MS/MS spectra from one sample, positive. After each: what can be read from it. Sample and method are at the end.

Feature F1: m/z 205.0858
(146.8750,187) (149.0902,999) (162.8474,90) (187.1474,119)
Ion formula probably C12H13O3+. A better scan would help confirm this. Much of the strong signal is not assigned to this ion. Retention time: 534 s.

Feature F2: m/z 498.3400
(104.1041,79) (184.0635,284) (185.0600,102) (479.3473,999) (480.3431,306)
Ion formula probably C27H48NO7+. A better scan would help confirm this. Much of the strong signal is not assigned to this ion. Retention time: 457 s.

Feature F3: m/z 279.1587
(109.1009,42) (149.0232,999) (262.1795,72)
[M+H]+ of C16H22O4; a weak lead is Dibutyl phthalate, CCCCOC(=O)c1ccccc1C(=O)OCCCC or something close to it. Retention time: 565 s.
Annotated peaks: 109.1009: C8H13+; 149.0232: C8H5O3+
Chance of each structure for C16H22O4 [M+H]+: Dibutyl phthalate, CCCCOC(=O)c1ccccc1C(=O)OCCCC: 51%; Diisobutyl phthalate, CC(C)COC(=O)c1ccccc1C(=O)OCC(C)C: 7%; MEHP, CCCCC(CC)COC(=O)c1ccccc1C(=O)O: 5%; none of these: 37%

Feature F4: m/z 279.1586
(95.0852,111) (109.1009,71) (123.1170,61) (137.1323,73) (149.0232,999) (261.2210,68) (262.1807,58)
Likely formula C16H22O4 ([M+H]+, ion C16H23O4+). Retention time: 515 s.
Annotated peaks: 95.0852: C7H11+; 109.1009: C8H13+; 123.1170: C9H15+; 137.1323: C10H17+; 149.0232: C8H5O3+
Chance of each structure for C16H22O4 [M+H]+: Dibutyl phthalate, CCCCOC(=O)c1ccccc1C(=O)OCCCC: 30%; Diisobutyl phthalate, CC(C)COC(=O)c1ccccc1C(=O)OCC(C)C: 9%; Octyl hydrogen phthalate, CCCCCCCCOC(=O)c1ccccc1C(=O)O: 6%; MEHP, CCCCC(CC)COC(=O)c1ccccc1C(=O)O: 5%; di-sec-butyl phthalate, CCC(C)OC(=O)c1ccccc1C(=O)OC(C)CC: 4%; none of these: 46%

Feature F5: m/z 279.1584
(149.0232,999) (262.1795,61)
[M+H]+ of C16H22O4; a weak lead is Dibutyl phthalate, CCCCOC(=O)c1ccccc1C(=O)OCCCC or something close to it. Class: Benzene and substituted derivatives. Retention time: 481 s.
Annotated peaks: 149.0232: C8H5O3+
Chance of each structure for C16H22O4 [M+H]+: Dibutyl phthalate, CCCCOC(=O)c1ccccc1C(=O)OCCCC: 52%; Diisobutyl phthalate, CC(C)COC(=O)c1ccccc1C(=O)OCC(C)C: 7%; MEHP, CCCCC(CC)COC(=O)c1ccccc1C(=O)O: 5%; none of these: 36%

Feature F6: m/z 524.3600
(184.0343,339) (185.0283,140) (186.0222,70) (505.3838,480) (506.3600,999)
Composition C26H53NO7P+; not identified further. What was isolated is the M+2 isotope of that ion. Retention time: 464 s.

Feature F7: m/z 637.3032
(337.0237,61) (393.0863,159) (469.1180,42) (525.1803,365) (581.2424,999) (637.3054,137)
Ion formula probably C33H51O8P2+. This ion alone may not settle the call. Retention time: 478 s.
Annotated peaks: 393.0863: C15H23O8P2+; 469.1180: C21H27O8P2+; 525.1803: C25H35O8P2+; 581.2424: C29H43O8P2+ (loss of C4H8); 637.3054: C33H51O8P2+ precursor

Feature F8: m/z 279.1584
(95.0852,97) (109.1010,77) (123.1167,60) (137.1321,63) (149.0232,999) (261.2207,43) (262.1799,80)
Likely formula C16H22O4 ([M+H]+, ion C16H23O4+). Class: Benzene and substituted derivatives. Retention time: 541 s.
Annotated peaks: 95.0852: C7H11+; 109.1010: C8H13+; 123.1167: C9H15+; 137.1321: C10H17+; 149.0232: C8H5O3+
Chance of each structure for C16H22O4 [M+H]+: Dibutyl phthalate, CCCCOC(=O)c1ccccc1C(=O)OCCCC: 30%; Diisobutyl phthalate, CC(C)COC(=O)c1ccccc1C(=O)OCC(C)C: 7%; MEHP, CCCCC(CC)COC(=O)c1ccccc1C(=O)O: 5%; none of these: 58%

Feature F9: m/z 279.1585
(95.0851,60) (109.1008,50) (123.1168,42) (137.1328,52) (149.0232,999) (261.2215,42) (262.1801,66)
[M+H]+ of C16H22O4; a weak lead is Dibutyl phthalate, CCCCOC(=O)c1ccccc1C(=O)OCCCC or something close to it. Class: Benzene and substituted derivatives. Retention time: 555 s.
Annotated peaks: 95.0851: C7H11+; 109.1008: C8H13+; 123.1168: C9H15+; 137.1328: C10H17+; 149.0232: C8H5O3+
Chance of each structure for C16H22O4 [M+H]+: Dibutyl phthalate, CCCCOC(=O)c1ccccc1C(=O)OCCCC: 50%; Diisobutyl phthalate, CC(C)COC(=O)c1ccccc1C(=O)OCC(C)C: 7%; MEHP, CCCCC(CC)COC(=O)c1ccccc1C(=O)O: 5%; none of these: 38%

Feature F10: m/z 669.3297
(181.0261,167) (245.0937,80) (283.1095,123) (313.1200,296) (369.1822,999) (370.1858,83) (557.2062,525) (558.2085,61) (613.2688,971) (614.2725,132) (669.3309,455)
Candidate ion formulas, none certain: C41H46N2NaO5+, score 0.15. Precursor loses C4H8 to 613.2688. Retention time: 487 s.

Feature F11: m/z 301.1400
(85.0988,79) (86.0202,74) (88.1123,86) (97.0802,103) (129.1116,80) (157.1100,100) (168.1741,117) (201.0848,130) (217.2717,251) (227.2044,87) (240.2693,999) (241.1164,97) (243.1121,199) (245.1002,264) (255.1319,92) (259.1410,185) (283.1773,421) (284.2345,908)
Composition C16H22NaO4+; not identified further. This ion alone may not settle the call. Much of the strong signal is not assigned to this ion. Retention time: 562 s.

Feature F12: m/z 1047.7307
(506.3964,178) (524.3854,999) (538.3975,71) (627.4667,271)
Composition C52H109N2O14P2+; not identified further. A better scan would help confirm this. Much of the strong signal is not assigned to this ion. Retention time: 544 s.

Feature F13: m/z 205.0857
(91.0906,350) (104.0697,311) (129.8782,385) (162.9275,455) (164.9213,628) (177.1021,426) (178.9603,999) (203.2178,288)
Ion formula probably C12H13O3+. A better scan would help confirm this. Retention time: 518 s.

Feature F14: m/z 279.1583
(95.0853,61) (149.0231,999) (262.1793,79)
[M+H]+ of C16H22O4; a weak lead is Dibutyl phthalate, CCCCOC(=O)c1ccccc1C(=O)OCCCC or something close to it. Class: Benzene and substituted derivatives. Retention time: 493 s.
Annotated peaks: 95.0853: C7H11+; 149.0231: C8H5O3+
Chance of each structure for C16H22O4 [M+H]+: Dibutyl phthalate, CCCCOC(=O)c1ccccc1C(=O)OCCCC: 51%; Diisobutyl phthalate, CC(C)COC(=O)c1ccccc1C(=O)OCC(C)C: 7%; MEHP, CCCCC(CC)COC(=O)c1ccccc1C(=O)O: 5%; none of these: 37%

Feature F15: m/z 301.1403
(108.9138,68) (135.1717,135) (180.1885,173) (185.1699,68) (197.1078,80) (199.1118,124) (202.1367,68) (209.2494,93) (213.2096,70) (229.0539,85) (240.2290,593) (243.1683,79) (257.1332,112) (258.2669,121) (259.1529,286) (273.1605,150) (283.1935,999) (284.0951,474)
Composition C16H22NaO4+; not identified further. This ion alone may not settle the call. Much of the strong signal is not assigned to this ion. Retention time: 576 s.

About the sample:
Source: Homo sapiens
Mass spectrometer: LTQ Velos ETD
Study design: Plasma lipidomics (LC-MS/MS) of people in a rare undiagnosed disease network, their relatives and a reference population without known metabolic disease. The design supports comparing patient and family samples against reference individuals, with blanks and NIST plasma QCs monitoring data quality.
Material: blood plasma
Method: LC-MS/MS lipidomics positive mode
Clinical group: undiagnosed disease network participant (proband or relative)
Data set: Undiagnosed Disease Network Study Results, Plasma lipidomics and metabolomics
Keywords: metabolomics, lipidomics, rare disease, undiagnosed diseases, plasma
